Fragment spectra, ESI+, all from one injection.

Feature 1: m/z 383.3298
(383.3293, 1000)(precursor) (81.0690, 322)(C6H9+) (95.0846, 123)(C7H11+) (57.0693, 95)(C4H9+) (327.0768, 88) (157.0998, 62)(C12H13+) (69.0692, 61)(C5H9+) (247.2403, 60)(C18H31+ (C9H12O lost)) (109.1000, 54)(C8H13+) (83.0847, 52)(C6H11+) (107.0482, 50)(C7H7O+) (175.1109, 45)(C12H15O+) (107.0847, 45)(C8H11+) (71.0850, 40)(C5H11+) (93.0694, 39)(C7H9+) (135.1159, 39)(C10H15+) (55.0538, 31)(C4H7+) (85.1002, 30)(C6H13+) (161.0947, 29)(C11H13O+) (163.1471, 28)(C12H19+) (145.1006, 28)(C11H13+) (123.1160, 26)(C9H15+) (147.1159, 25)(C11H15+) (121.1004, 25)(C9H13+) (133.1004, 25)(C10H13+) (159.1160, 24)(C12H15+) (185.1323, 23) (97.1003, 23)(C7H13+) (67.0537, 22)(C5H7+) (144.9978, 19) (56.8983, 16) (51.9374, 16)
Which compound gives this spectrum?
Tentatively 3,5-cholestadien-7-one, CC(C)CCCC(C)C1CCC2C3C(=O)C=C4C=CCCC4(C)C3CCC12C or a related isomer (C27H42O, [M+H]+). Class: Steroids and steroid derivatives. It comes off at 1092 s.
Possible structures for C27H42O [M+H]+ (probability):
  3,5-cholestadien-7-one, CC(C)CCCC(C)C1CCC2C3C(=O)C=C4C=CCCC4(C)C3CCC12C: 0.41
  CC(C)CCCC(C)C1CCC2C3=CC=C4CC(=O)CCC4(C)C3CCC21C: 0.20
  CC(C)CCCC(C)C1CCC2C3=CC(=O)C4CC=CCC4(C)C3CCC21C: 0.06
  none of these: 0.33

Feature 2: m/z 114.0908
(114.0905, 1000)(precursor) (68.0489, 517)(C4H6N+ (C2H6O lost)) (86.0705, 256) (70.0645, 231)(C4H8N+ (C2H4O lost)) (86.0593, 208)(C4H8NO+ (C2H4 lost)) (71.0315, 200) (72.0437, 178)(C3H6NO+ (C3H6 lost)) (97.0106, 169) (55.0174, 152)(C3H3O+ (C3H9N lost)) (70.0281, 122)(C3H4NO+ (C3H8 lost)) (63.9418, 113) (96.0436, 106) (69.0693, 102)(C5H9+ (CH3NO lost)) (96.0800, 93)(C6H10N+ (H2O lost)) (58.0647, 92)(C3H8N+ (C3H4O lost)) (80.9444, 86) (82.0281, 81) (84.0801, 80)(C5H10N+ (CH2O lost)) (55.0538, 78)(C4H7+ (C2H5NO lost)) (71.0486, 73)(C4H7O+ (C2H5N lost)) (79.0536, 73)(C6H7+ (H2O + NH3 lost)) (69.0329, 69)(C4H5O+ (C2H7N lost)) (58.0282, 67)(C2H4NO+ (C4H8 lost)) (56.0491, 50)(C3H6N+ (C3H6O lost)) (54.0335, 50)(C3H4N+ (C3H8O lost)) (72.0802, 36)(C4H10N+ (C2H2O lost)) (97.0276, 35) (81.0566, 30) (55.9339, 26) (57.0332, 25)(C3H5O+ (C3H7N lost)) (51.9395, 25) (84.0435, 24)(C4H6NO+ (C2H6 lost)) (53.0382, 22)(C4H5+ (C2H7NO lost)) (81.9445, 20) (86.0955, 18) (96.0268, 17)
What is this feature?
Ion C6H12NO+, likely [M+H]+ of C6H11NO; structure open. It comes off at 1092 s.
Possible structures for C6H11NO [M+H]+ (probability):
  Caprolactam, OC1=NCCCCC1: 0.33
  2-imino-4-methylpentanal, CC(C)CC(=N)C=O: 0.05
  2-iminohexanal, CCCCC(=N)C=O: 0.05
  none of these: 0.57

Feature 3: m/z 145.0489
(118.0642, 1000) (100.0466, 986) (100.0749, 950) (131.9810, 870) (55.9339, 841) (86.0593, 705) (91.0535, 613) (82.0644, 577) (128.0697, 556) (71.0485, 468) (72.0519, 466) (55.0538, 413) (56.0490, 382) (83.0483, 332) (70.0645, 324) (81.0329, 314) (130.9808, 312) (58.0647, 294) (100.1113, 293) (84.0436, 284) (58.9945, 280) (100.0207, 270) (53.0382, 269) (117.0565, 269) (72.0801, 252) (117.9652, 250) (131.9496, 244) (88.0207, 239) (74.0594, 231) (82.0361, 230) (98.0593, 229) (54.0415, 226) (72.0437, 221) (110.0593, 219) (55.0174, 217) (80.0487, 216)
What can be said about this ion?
Mass differences fit CH2O2 + H2O to 81.0329, C2H2O3 to 71.0485. Small ions: 110.0593 C6H8NO+, 91.0535 C7H7+, 84.0436 C4H6NO+, 83.0483 C5H7O+, 82.0644 C5H8N+, 81.0329 C5H5O+, 80.0487 C5H6N+, 72.0437 C3H6NO+, 71.0485 C4H7O+, 55.0538 C4H7+, 55.0174 C3H3O+, 53.0382 C4H5+. Often a marker: 91.0535 (benzyl or tropylium), 84.0436 (glutamate or glutamine fragment); isomers are possible. It comes off at 1092 s.

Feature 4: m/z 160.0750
(118.0643, 1000)(C8H8N+ (C2H2O lost)) (131.9810, 481) (132.0798, 425)(C9H10N+ (CO lost)) (160.0747, 369)(precursor) (117.0564, 340)(C8H7N+•) (145.9971, 321) (130.0643, 312)(C9H8N+ (CH2O lost)) (130.9810, 291) (114.0904, 201) (117.9652, 156) (72.0802, 136) (115.0533, 127)(C9H7+ (CH3NO lost)) (131.0721, 121)(C9H9N+•) (116.9653, 118) (80.9443, 99) (91.0535, 96)(C7H7+ (C3H3NO lost)) (81.9443, 83) (100.0749, 73) (144.9964, 68) (70.0646, 67) (51.9395, 64) (55.9340, 57) (105.0693, 50)(C8H9+ (C2HNO lost)) (82.9524, 48) (58.9946, 47) (157.9972, 44) (142.0643, 43)(C10H8N+ (H2O lost)) (143.9808, 41) (58.0647, 41) (142.0855, 41) (114.0361, 40) (99.9546, 39) (131.0156, 38) (88.0210, 36) (56.9644, 35) (113.9702, 32)
Best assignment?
[M+H]+ of C10H9NO; best candidate, uncertain: Indole-3-acetaldehyde, O=CCc1c[nH]c2ccccc12. Class: Indoles and derivatives. It comes off at 1092 s.
Possible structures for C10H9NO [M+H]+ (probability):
  Indole-3-acetaldehyde, O=CCc1c[nH]c2ccccc12: 0.53
  none of these: 0.47

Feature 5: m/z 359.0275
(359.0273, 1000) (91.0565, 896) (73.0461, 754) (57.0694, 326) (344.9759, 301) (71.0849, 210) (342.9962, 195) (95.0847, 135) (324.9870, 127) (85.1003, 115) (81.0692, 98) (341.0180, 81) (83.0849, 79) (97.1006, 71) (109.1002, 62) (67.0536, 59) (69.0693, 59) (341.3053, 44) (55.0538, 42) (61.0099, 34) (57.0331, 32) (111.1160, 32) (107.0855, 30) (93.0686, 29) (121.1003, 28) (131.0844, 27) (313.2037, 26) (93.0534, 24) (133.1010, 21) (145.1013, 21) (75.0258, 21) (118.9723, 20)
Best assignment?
Small ions: 109.1002 C8H13+, 97.1006 C7H13+, 95.0847 C7H11+, 85.1003 C6H13+, 83.0849 C6H11+, 81.0692 C6H9+, 71.0849 C5H11+, 69.0693 C5H9+, 67.0536 C5H7+, 57.0694 C4H9+. It comes off at 1093 s.

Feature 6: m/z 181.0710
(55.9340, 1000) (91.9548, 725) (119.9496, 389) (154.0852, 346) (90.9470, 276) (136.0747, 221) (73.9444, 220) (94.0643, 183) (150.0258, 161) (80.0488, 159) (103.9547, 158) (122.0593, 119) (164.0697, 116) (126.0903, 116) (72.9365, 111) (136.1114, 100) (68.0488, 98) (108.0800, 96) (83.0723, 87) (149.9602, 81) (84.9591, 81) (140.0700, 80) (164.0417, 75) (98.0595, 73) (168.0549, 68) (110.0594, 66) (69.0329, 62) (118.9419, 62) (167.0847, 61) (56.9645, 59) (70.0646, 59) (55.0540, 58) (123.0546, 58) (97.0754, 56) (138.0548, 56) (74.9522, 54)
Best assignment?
Best ion formula, uncertain: C7H9N4O2+. A better scan would help confirm this. Much of the strong signal is not assigned to this ion. It comes off at 1093 s.

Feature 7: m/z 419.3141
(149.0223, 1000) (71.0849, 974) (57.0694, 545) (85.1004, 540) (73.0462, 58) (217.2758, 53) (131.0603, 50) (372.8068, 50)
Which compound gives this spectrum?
Ranked ion formulas (unconfirmed): C26H43O4+ (score 0.88, explains 79%). Top candidate: [M+H]+ of C26H42O4. Assuming C26H43O4+: fragments: 149.0223 C8H5O3+, 85.1004 C6H13+, 71.0849 C5H11+, 57.0694 C4H9+. It comes off at 1093 s.

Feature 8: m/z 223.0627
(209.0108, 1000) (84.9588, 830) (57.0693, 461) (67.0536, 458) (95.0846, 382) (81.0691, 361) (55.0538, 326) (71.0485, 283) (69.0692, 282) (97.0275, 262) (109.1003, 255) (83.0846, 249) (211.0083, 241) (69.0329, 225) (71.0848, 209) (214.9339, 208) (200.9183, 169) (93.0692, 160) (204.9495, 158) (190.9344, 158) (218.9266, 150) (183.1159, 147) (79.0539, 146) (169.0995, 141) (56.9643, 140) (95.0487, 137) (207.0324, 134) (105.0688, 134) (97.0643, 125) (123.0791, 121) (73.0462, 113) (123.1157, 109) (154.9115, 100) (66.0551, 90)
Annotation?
Small ions: 105.0688 C8H9+, 97.0643 C6H9O+, 95.0846 C7H11+, 95.0487 C6H7O+, 93.0692 C7H9+, 83.0846 C6H11+, 81.0691 C6H9+, 79.0539 C6H7+, 71.0848 C5H11+, 71.0485 C4H7O+, 69.0692 C5H9+, 69.0329 C4H5O+, 67.0536 C5H7+, 57.0693 C4H9+, 55.0538 C4H7+. It comes off at 1093 s.

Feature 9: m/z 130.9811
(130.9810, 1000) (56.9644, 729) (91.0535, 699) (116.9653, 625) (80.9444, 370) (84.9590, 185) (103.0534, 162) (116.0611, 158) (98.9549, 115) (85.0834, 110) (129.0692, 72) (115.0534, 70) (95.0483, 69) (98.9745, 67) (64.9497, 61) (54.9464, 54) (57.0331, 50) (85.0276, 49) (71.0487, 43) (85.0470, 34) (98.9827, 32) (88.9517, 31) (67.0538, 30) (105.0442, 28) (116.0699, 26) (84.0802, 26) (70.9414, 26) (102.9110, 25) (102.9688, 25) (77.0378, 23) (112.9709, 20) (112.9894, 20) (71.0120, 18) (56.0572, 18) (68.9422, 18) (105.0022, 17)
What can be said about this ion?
Mass differences fit CH4O to 98.9549. It comes off at 1093 s.

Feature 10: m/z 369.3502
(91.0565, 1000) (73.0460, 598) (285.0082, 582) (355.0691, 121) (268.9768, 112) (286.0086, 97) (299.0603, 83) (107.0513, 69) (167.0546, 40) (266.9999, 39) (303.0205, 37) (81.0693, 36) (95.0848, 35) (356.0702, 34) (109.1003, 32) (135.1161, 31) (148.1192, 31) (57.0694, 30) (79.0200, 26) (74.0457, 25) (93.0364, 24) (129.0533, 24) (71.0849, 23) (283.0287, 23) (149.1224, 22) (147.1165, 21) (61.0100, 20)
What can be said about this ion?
Reads as siloxane background ion. It comes off at 1093 s.

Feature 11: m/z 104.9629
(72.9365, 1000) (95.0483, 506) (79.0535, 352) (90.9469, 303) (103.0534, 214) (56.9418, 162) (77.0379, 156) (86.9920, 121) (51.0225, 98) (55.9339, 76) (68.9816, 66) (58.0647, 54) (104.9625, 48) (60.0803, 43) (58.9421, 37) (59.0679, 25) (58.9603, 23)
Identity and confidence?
Probably not a sample metabolite as such: iron adduct ion, FeCH5O2+. It comes off at 1094 s.

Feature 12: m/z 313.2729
(57.0694, 1000)(C4H9+) (71.0849, 599)(C5H11+) (57.0331, 322)(C3H5O+) (85.1004, 299)(C6H13+) (58.0728, 231) (72.0882, 200) (300.0619, 192) (95.0848, 186)(C7H11+) (81.0692, 164)(C6H9+) (69.0693, 147)(C5H9+) (55.0537, 136)(C4H7+) (96.0880, 134) (67.0538, 131)(C5H7+) (86.1037, 118) (83.0848, 118)(C6H11+) (109.1005, 113)(C8H13+) (58.0365, 86) (123.1154, 79)(C9H15+ (C10H22O3 lost)) (103.0746, 76)(C5H11O2+) (84.0878, 66) (97.1004, 65)(C7H13+) (301.0590, 63) (258.2511, 62) (89.0589, 57) (84.9592, 56) (50.9116, 49)
Which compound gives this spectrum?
Likely the lipid MG 16:0 (C19H38O4, [M+H-H2O]+). It comes off at 1094 s.

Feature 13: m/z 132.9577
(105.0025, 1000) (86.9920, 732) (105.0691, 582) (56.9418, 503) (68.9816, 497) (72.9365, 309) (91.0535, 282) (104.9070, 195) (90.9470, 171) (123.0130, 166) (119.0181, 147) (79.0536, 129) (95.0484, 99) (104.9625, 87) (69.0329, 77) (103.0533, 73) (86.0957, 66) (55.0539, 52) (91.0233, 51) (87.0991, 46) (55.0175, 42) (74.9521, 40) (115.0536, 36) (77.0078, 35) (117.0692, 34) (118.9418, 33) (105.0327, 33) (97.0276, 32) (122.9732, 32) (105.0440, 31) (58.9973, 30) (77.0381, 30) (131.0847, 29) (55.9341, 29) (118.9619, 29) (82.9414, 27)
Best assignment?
Mass differences fit C2H2O to 90.9470, C2H4O2 to 72.9365. It comes off at 1094 s.

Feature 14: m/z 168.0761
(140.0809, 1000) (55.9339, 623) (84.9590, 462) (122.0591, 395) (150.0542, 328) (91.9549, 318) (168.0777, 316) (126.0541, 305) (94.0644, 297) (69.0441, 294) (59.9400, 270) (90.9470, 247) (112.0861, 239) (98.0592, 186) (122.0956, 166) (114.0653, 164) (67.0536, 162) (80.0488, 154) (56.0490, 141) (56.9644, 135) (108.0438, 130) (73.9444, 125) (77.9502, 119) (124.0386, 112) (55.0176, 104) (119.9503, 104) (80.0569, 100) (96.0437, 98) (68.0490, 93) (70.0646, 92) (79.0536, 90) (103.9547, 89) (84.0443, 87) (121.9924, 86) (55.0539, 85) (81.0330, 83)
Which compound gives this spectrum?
Best ion formula, uncertain: C7H10N3O2+. A better scan would help confirm this. It comes off at 1095 s.

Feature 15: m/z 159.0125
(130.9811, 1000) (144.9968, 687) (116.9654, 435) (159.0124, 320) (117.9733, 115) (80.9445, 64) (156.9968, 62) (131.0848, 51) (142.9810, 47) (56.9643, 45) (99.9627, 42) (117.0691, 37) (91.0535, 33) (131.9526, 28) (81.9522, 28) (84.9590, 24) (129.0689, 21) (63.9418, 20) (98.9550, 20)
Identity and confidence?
Reads as inorganic or metal-containing ion. It comes off at 1095 s.

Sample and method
Species: Homo sapiens
Mass spectrometer: Orbitrap Fusion Lumos
Extract: cold ethanol protein precipitation
Group: suite 1 material A
Material: plasma (NIST RM 8231 suite)
Method: C18 HSS T3, positive mode
Title: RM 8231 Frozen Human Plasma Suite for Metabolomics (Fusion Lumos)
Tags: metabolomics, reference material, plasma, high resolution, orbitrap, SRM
